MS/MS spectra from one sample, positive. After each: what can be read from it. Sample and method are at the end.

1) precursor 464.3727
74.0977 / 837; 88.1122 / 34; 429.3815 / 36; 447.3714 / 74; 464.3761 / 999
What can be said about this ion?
Best ion formula, uncertain: C28H50NO4+. A better scan would help confirm this. Elutes at 4.0 min.

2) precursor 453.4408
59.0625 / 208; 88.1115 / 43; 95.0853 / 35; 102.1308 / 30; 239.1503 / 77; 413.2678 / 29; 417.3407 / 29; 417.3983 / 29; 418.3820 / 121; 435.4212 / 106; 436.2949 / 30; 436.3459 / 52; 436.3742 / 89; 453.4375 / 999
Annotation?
Fragments with one fitting formula: 95.0853 C7H11+, 88.1115 C5H14N+. Elutes at 3.7 min.

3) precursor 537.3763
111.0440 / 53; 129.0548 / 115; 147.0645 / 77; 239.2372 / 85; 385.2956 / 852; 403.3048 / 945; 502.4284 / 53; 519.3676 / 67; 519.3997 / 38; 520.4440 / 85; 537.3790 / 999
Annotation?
Not annotated. Elutes at 3.8 min.

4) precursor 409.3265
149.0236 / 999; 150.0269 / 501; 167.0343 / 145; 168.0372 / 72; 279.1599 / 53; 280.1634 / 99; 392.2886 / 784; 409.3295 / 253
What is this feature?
Best ion formula, uncertain: C23H46NaO4+. This ion alone may not settle the call. Elutes at 4.0 min.

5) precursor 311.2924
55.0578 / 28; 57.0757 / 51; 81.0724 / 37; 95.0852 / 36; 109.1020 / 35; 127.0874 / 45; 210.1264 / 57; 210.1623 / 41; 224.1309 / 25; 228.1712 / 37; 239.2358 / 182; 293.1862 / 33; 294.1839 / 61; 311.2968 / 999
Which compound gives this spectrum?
Fragments with one fitting formula: 109.1020 C8H13+, 95.0852 C7H11+. Elutes at 3.9 min.

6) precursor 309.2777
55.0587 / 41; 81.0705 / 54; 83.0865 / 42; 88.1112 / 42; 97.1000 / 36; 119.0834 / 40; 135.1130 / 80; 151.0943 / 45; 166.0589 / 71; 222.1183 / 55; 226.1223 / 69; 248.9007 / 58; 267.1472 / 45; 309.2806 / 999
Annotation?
Fragments with one fitting formula: 83.0865 C6H11+, 81.0705 C6H9+. Elutes at 3.7 min.

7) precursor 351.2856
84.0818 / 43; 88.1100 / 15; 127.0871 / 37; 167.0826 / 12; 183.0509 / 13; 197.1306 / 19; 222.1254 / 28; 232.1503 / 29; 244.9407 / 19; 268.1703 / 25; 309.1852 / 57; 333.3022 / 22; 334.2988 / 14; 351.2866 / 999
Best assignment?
Fragments with one fitting formula: 84.0818 C5H10N+. Commonly read as 84.0818 (lysine or pipecolate immonium), though other structures fit. Elutes at 3.9 min.

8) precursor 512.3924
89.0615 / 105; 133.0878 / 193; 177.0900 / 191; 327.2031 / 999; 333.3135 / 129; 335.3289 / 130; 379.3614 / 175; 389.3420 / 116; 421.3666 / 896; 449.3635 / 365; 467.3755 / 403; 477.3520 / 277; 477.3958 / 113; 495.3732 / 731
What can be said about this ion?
Best ion formula, uncertain: C29H54NO6+. A better scan would help confirm this. Estimated probability 0.83. Elutes at 3.8 min.
Peak formulas, by exact mass: 467.3755 C28H51O5+ loss of CH3NO; 449.3635 C28H49O4+ loss of CH5NO2; 421.3666 C27H49O3+ loss of C2H5NO3; 389.3420 C26H45O2+ loss of C3H9NO4; 327.2031 C17H29NO5+•

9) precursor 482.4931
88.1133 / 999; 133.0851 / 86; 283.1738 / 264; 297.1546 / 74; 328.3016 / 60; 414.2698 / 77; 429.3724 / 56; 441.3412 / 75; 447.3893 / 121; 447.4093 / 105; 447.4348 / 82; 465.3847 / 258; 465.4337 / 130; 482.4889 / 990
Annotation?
Fragments with one fitting formula: 88.1133 C5H14N+. Tentative formulas, best first: C31H64NO2+ 0.10. Elutes at 3.7 min.

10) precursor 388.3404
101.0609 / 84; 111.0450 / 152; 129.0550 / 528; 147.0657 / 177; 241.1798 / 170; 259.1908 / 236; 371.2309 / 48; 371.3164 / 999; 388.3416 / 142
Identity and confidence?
Likely Di(2-ethylhexyl) adipate, CCCCC(CC)COC(=O)CCCCC(=O)OCC(CC)CCCC (C22H42O4, [M+NH4]+). Likely class: Fatty Acyls. Estimated probability 0.85. Elutes at 3.9 min.
Candidates for C22H42O4 [M+NH4]+, with the chance of each: Di(2-ethylhexyl) adipate, CCCCC(CC)COC(=O)CCCCC(=O)OCC(CC)CCCC, p=0.85; Dioctyl adipate, CCCCCCCCOC(=O)CCCCC(=O)OCCCCCCCC, p=0.07; not listed, p=0.08
Peak formulas, by exact mass: 388.3416 C22H46NO4+ precursor; 371.3164 C22H43O4+ loss of NH3; 259.1908 C14H27O4+ from *OC(=O)CCCCC(=O)OCC(CC)CCCC; 147.0657 C6H11O4+; 129.0550 C6H9O3+; 111.0450 C6H7O2+; 101.0609 C5H9O2+

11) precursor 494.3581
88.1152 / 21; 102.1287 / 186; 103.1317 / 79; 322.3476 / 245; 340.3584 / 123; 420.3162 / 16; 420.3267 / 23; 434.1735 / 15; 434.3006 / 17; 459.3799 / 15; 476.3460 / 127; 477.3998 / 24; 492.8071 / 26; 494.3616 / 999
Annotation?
Tentatively the lipid LPE O-20:1 (C25H52NO6P, [M+H]+). A better scan would help confirm this. Estimated probability 0.69. Elutes at 3.8 min.
Peak formulas, by exact mass: 494.3616 C25H53NO6P+ precursor; 420.3267 C22H47NO4P+ loss of C3H6O2; 340.3584 C22H46NO+ loss of C3H7O5P; 322.3476 C22H44N+ loss of C3H9O6P; 102.1287 C6H16N+

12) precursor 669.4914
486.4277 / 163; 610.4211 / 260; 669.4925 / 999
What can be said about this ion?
Tentatively the lipid SM 30:1;O2 (C35H71N2O6P, [M+Na]+). Estimated probability 0.53. Elutes at 4.3 min.
Peak formulas, by exact mass: 669.4925 C35H71N2NaO6P+ precursor; 610.4211 C32H62NNaO6P+ loss of C3H9N; 486.4277 C30H57NNaO2+ loss of C5H14NO4P

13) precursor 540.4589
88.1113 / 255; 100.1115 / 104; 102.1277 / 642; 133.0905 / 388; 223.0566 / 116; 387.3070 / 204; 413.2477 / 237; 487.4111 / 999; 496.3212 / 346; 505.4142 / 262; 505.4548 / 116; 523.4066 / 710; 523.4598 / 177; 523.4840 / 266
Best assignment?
Best ion formula, uncertain: C32H62NO5+. A better scan would help confirm this. Elutes at 4.0 min.

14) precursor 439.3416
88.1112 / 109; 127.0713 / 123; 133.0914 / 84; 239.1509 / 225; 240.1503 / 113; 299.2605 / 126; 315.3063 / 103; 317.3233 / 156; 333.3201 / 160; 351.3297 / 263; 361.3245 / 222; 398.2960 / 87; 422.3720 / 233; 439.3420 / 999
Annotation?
Best ion formula, uncertain: C26H47O5+. A better scan would help confirm this. Elutes at 4.0 min.

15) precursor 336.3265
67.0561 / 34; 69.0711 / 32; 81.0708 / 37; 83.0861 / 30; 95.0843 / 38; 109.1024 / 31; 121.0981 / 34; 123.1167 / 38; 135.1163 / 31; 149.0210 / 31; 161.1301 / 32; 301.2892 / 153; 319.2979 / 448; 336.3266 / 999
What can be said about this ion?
Ion formula C22H42NO+; adduct and structure open. A better scan would help confirm this. Elutes at 3.8 min.

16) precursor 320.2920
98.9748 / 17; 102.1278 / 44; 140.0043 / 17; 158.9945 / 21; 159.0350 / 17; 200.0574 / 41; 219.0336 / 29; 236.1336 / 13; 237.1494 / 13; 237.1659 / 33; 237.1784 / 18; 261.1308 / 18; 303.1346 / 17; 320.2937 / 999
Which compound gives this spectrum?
Fragments with one fitting formula: 102.1278 C6H16N+. Elutes at 3.6 min.

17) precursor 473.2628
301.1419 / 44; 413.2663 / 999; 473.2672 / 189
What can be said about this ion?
Tentative formulas, best first: C26H37N2O6+ 0.11. Elutes at 3.7 min.

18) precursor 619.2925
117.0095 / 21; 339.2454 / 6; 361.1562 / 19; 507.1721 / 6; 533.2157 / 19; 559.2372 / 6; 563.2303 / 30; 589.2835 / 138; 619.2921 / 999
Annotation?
Neutral losses: CH2O to 589.2835, C4H8 to 563.2303. Elutes at 4.2 min.

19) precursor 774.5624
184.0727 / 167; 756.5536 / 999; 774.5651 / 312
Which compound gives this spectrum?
Likely the lipid PC 34:2;O (C42H80NO9P, [M+H]+). Estimated probability 0.75. Elutes at 4.0 min.
Peak formulas, by exact mass: 774.5651 C42H81NO9P+ precursor; 756.5536 C42H79NO8P+ loss of H2O; 184.0727 C9H12O4+•

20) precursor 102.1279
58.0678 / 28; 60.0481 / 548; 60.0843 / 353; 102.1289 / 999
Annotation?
Best ion formula, uncertain: C6H16N+. Elutes at 3.8 min.

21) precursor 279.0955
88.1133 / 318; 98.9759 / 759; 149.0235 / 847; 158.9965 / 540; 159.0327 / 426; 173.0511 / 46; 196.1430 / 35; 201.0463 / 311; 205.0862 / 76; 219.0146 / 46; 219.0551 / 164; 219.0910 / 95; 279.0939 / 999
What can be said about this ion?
Ion formula C18H16OP+; adduct and structure open. Much of the strong signal is not assigned to this ion. Elutes at 3.7 min.

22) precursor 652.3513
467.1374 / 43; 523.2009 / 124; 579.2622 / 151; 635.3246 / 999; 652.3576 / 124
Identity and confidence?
Best ion formula, uncertain: C34H56NO7P2+. Estimated probability 0.57. Elutes at 3.7 min.
Peak formulas, by exact mass: 652.3576 C34H56NO7P2+ precursor; 635.3246 C34H53O7P2+ loss of NH3; 579.2622 C30H45O7P2+ loss of C4H11N; 523.2009 C26H37O7P2+ loss of C8H19N; 467.1374 C22H29O7P2+ loss of C12H27N

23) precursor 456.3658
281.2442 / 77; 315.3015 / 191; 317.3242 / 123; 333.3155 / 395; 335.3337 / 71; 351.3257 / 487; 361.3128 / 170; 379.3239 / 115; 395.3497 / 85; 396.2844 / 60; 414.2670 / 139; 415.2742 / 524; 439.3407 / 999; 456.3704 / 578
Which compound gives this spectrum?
C26H50NO5+; most likely C26H46O5 as [M+NH4]+. No structure assigned. Estimated probability 0.88. Elutes at 4.0 min.
Candidates for C26H46O5 [M+NH4]+, with the chance of each: CCCCCCCCCCCCCCCCCC=C1CC(CO)(COC(C)=O)OC1=O, p=0.23; not listed, p=0.77
Peak formulas, by exact mass: 456.3704 C26H50NO5+ precursor; 439.3407 C26H47O5+ loss of NH3; 379.3239 C24H43O3+ loss of C2H7NO2; 361.3128 C24H41O2+ loss of C2H9NO3; 351.3257 C23H43O2+ loss of C3H7NO3; 335.3337 C23H43O+ loss of C3H7NO4; 333.3155 C23H41O+ loss of C3H9NO4

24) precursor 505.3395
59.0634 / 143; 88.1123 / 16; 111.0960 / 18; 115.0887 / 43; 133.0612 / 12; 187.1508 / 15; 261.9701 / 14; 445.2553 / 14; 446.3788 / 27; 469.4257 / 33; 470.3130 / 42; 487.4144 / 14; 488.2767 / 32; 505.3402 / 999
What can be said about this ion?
Fragments with one fitting formula: 88.1123 C5H14N+. Elutes at 3.7 min.

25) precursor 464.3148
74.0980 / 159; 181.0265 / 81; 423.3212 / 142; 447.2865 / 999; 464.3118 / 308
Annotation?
Tentative formulas, best first: C23H47NO6P+ 0.58. Under C23H47NO6P+: peaks explained: 447.2865 C23H44O6P+, 181.0265 C5H10O5P+. Elutes at 3.7 min.

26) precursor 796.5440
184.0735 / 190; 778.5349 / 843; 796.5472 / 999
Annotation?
Best ion formula, uncertain: C44H79NO9P+. A better scan would help confirm this. Elutes at 4.0 min.

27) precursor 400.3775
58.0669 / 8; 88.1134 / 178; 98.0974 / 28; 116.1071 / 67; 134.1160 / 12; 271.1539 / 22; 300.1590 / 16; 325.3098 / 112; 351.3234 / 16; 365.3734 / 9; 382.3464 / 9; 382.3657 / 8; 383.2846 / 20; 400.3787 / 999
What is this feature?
C24H50NO3+; most likely C24H49NO3 as [M+H]+. No structure assigned. Elutes at 4.2 min.

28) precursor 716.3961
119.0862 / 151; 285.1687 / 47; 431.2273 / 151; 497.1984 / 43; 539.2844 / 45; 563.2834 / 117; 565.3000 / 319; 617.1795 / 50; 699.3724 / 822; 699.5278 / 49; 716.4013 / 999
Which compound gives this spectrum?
Neutral losses: NH3 to 699.3724. Fragments with one fitting formula: 119.0862 C9H11+. Tentative formulas, best first: C34H58N3O13+ 0.34; C37H59NNaO11+ 0.09. Elutes at 4.2 min.

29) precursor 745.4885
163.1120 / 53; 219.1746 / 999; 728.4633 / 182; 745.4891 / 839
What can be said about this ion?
Tentatively CC(C)(C)c1cc(Cn2c(=O)n(Cc3cc(C(C)(C)C)c(O)c(C(C)(C)C)c3)c(=O)n(Cc3cc(C(C)(C)C)c(O)c(C(C)(C)C)c3)c2=O)ccc1O (C44H61N3O6, [M+NH4]+). Likely class: Benzene and substituted derivatives. Estimated probability 0.67. Elutes at 4.2 min.
Candidates for C44H61N3O6 [M+NH4]+, with the chance of each: CC(C)(C)c1cc(Cn2c(=O)n(Cc3cc(C(C)(C)C)c(O)c(C(C)(C)C)c3)c(=O)n(Cc3cc(C(C)(C)C)c(O)c(C(C)(C)C)c3)c2=O)ccc1O, p=0.67; not listed, p=0.33
Peak formulas, by exact mass: 745.4891 C44H65N4O6+ precursor; 728.4633 C44H62N3O6+ loss of NH3; 219.1746 C15H23O+; 163.1120 C11H15O+

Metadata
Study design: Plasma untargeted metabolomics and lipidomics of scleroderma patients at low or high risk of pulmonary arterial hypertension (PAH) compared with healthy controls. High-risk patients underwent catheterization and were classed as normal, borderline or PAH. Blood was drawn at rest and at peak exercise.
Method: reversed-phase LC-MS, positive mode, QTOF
Run type: pooled QC
Project: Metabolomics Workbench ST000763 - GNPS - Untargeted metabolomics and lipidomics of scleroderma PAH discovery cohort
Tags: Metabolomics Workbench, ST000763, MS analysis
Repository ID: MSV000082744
